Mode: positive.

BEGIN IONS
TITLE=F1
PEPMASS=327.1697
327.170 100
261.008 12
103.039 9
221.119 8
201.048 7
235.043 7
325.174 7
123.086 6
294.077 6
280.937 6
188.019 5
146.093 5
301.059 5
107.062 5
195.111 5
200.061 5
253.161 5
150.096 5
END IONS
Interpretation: Best ion formula, uncertain: C19H23N2O3+. Retention time: 2.1 min.

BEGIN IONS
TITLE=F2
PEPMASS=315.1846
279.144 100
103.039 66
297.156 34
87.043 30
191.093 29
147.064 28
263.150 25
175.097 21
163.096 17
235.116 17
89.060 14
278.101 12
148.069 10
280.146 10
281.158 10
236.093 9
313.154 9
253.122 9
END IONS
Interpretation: By mass alone: 103.039 C4H7O3+, 89.060 C4H9O2+, 87.043 C4H7O2+. Retention time: 2.1 min.

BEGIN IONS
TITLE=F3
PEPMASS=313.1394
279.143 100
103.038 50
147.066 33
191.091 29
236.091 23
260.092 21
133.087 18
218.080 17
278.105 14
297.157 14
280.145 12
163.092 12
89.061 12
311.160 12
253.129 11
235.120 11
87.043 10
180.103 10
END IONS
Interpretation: Composition C14H21N2O6+; not identified further. This ion alone may not settle the call. Retention time: 2.1 min.

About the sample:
Source: Homo sapiens
Acquired on: maXis
Preparation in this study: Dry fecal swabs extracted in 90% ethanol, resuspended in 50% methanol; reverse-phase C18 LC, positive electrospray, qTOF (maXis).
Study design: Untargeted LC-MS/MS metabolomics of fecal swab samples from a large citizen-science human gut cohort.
Clinical group: unhealthy (not otherwise specified)
Extract: 90% ethanol, resuspended in 50% methanol
Material: feces
Dataset: AmericanGut3K dataset
MassIVE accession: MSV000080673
